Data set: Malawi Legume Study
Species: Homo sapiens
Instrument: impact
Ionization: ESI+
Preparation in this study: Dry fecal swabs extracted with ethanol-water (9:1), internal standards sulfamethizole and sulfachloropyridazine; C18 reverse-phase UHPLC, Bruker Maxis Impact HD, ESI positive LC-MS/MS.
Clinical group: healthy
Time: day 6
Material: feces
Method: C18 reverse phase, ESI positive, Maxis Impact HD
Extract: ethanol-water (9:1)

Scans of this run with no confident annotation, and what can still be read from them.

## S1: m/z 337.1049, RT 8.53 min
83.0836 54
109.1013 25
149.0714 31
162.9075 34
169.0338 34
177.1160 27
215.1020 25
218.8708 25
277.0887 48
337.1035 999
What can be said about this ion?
Best ion formula, uncertain: C18H18NaO5+. A better scan would help confirm this.

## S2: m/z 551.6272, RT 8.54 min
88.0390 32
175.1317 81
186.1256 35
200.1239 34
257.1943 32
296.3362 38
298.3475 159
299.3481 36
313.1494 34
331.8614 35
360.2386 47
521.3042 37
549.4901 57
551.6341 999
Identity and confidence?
Low-mass fragments fit 88.0390 C3H6NO2+.

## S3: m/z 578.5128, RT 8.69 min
83.0838 39
184.8854 35
189.1695 34
252.2649 112
264.2684 999 C18H34N+
265.2718 94
282.2804 195 C18H36NO+
516.5054 63
528.5110 45
546.5195 80
561.5174 34
564.5360 510
575.3945 67
576.5156 38
Which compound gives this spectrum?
A weak lead: Cer 36:3;O3, C36H67NO4, [M+H]+. A better scan would help confirm this.

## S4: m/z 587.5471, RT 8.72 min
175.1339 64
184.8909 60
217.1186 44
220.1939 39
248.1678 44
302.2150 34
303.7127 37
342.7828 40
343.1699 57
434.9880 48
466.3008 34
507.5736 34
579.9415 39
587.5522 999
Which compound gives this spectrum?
Best ion formula, uncertain: C36H72N2NaO2+. This ion alone may not settle the call.

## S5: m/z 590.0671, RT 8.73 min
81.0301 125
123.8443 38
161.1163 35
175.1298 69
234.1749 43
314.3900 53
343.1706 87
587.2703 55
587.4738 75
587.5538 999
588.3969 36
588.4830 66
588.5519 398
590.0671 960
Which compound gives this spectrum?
Reads as inorganic or metal-containing ion. A better scan would help confirm this.

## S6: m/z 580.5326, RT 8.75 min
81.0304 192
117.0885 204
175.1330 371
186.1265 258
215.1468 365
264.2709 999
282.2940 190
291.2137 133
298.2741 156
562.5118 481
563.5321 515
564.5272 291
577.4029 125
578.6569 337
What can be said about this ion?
Ion formula C36H70NO4+; adduct and structure open. A better scan would help confirm this.

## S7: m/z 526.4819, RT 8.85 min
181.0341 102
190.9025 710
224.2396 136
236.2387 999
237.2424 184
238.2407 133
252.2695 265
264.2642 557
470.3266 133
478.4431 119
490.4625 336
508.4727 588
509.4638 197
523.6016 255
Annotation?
Best ion formula, uncertain: C32H64NO4+. Some main peaks are unassigned, so the spectrum may be mixed.

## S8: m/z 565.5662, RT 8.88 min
226.9520 22
281.2937 98 C18H37N2+
282.2790 596 C18H36NO+
283.2824 95
299.3065 110 C18H39N2O+
300.3078 26
309.3263 125 C20H41N2+
310.3115 631 C20H40NO+
311.3143 140
327.3379 106 C20H43N2O+
328.3422 27
563.3735 31
565.5676 999 precursor
Best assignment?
[M+H]+ of C36H72N2O2; probably N-[2-(hexadecanoylamino)ethyl]octadecanamide, CCCCCCCCCCCCCCCCCC(=O)NCCNC(=O)CCCCCCCCCCCCCCC or a near isomer. Likely class: Fatty Acyls.
Candidates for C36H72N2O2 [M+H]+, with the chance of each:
N-[2-(hexadecanoylamino)ethyl]octadecanamide, CCCCCCCCCCCCCCCCCC(=O)NCCNC(=O)CCCCCCCCCCCCCCC: 73%
other: 27%

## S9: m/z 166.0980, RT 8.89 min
120.0865 47
122.0682 39
124.0865 480 C6H10N3+ loss of C2H2O
125.0690 59
125.0872 44
126.0716 42
148.0865 65 C8H10N3+ loss of H2O
151.0127 29
166.0970 999 precursor
Best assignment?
Best ion formula, uncertain: C8H12N3O+. A better scan would help confirm this.

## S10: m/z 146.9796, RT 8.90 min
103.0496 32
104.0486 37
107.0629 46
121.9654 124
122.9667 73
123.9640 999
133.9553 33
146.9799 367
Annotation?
Reads as inorganic or metal-containing ion.

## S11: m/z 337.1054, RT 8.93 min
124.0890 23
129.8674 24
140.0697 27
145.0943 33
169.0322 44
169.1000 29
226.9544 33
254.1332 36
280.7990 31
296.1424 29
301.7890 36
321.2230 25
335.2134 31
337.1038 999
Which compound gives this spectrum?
Best ion formula, uncertain: C18H18NaO5+. A better scan would help confirm this.

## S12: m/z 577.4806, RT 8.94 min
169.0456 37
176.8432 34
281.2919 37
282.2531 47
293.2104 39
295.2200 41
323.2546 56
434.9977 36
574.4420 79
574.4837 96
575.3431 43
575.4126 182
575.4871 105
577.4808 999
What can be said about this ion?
Best ion formula, uncertain: C36H65O5+. A better scan would help confirm this.

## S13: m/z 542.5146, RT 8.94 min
184.8899 130
240.2671 114 C16H34N+
270.2777 117 C17H36NO+
270.9778 146
271.2874 273
280.2711 114
506.4914 124 C33H64NO2+ loss of 2 H2O
523.4971 114
524.5046 999 C33H66NO3+ loss of H2O
525.5049 449
539.2712 117
539.3598 156
540.5438 140
542.5162 924 precursor
Which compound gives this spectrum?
Best ion formula, uncertain: C33H68NO4+.

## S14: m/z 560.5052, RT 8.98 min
90.9785 383
158.9673 157
168.0417 141
226.9497 170
262.2525 606 C18H32N+
280.2614 151 C18H34NO+
282.2787 757 C18H36NO+
310.3098 999 C20H40NO+
344.7790 179
524.4772 220
542.4954 795 C36H64NO2+ loss of H2O
543.5011 368
544.5005 317
557.4889 195
What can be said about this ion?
Best ion formula, uncertain: C36H66NO3+.

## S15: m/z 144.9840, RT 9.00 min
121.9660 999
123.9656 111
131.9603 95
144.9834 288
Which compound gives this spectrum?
Best ion formula, uncertain: C5H2N2NaS+. A better scan would help confirm this. Some main peaks are unassigned, so the spectrum may be mixed.

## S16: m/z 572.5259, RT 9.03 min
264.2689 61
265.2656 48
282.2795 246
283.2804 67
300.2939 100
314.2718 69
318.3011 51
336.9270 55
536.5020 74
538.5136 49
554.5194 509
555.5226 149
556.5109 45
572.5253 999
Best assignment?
Ion formula C34H70NO5+; adduct and structure open. A better scan would help confirm this.

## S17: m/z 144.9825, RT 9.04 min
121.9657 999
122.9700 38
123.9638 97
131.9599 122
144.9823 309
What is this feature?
Reads as inorganic or metal-containing ion.

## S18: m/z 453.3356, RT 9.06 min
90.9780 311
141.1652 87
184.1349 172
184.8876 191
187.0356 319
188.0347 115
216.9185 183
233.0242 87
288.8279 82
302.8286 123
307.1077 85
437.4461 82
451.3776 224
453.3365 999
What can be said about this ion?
Best ion formula, uncertain: C30H45O3+. A better scan would help confirm this. Some main peaks are unassigned, so the spectrum may be mixed.

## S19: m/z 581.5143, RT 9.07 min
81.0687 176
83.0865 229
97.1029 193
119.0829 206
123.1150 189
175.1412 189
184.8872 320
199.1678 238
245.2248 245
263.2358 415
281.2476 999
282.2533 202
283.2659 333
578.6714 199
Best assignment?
Best ion formula, uncertain: C36H69O5+. Some main peaks are unassigned, so the spectrum may be mixed.

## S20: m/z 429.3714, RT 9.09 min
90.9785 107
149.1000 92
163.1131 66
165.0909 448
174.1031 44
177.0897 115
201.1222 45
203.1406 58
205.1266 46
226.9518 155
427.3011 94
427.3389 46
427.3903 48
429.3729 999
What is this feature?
Best ion formula, uncertain: C29H49O2+.

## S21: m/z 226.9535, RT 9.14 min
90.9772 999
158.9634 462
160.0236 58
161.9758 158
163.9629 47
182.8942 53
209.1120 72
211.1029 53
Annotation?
Reads as inorganic or metal-containing ion.

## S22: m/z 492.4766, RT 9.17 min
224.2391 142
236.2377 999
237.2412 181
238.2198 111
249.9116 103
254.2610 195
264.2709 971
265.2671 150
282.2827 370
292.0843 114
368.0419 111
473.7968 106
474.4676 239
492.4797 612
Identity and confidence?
Ion formula C32H62NO2+; adduct and structure open.

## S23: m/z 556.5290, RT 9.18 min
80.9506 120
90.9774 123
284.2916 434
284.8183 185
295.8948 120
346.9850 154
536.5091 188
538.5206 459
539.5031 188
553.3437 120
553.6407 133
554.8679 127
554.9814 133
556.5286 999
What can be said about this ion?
Best ion formula, uncertain: C34H70NO4+. Some main peaks are unassigned, so the spectrum may be mixed.

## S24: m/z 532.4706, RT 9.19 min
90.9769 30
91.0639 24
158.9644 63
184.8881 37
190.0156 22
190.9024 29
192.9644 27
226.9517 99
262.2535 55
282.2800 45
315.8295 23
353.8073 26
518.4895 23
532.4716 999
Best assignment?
Ion formula C32H63NNaO3+; adduct and structure open. This ion alone may not settle the call.

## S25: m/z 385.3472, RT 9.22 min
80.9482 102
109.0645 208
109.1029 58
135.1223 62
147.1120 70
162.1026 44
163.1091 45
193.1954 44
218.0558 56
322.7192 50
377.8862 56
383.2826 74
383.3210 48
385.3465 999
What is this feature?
Best ion formula, uncertain: C27H45O+.

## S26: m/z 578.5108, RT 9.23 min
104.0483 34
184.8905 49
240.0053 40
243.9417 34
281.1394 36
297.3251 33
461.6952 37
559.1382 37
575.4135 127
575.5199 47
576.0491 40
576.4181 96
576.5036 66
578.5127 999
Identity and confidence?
Ion formula C34H69NNaO4+; adduct and structure open. This ion alone may not settle the call.

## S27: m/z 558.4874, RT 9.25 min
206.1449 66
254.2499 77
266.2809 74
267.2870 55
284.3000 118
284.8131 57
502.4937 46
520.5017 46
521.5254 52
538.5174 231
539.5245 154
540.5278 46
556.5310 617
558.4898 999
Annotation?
Ion formula C34H65NNaO3+; adduct and structure open. This ion alone may not settle the call.

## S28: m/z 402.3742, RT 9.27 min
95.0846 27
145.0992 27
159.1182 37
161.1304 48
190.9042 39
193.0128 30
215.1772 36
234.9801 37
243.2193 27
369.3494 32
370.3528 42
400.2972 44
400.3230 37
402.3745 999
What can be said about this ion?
Best ion formula, uncertain: C27H48NO+. A better scan would help confirm this.

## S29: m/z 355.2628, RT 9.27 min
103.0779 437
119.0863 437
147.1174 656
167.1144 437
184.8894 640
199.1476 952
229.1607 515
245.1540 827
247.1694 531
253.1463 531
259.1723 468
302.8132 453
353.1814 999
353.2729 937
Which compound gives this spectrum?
Best ion formula, uncertain: C24H35O2+. A better scan would help confirm this.
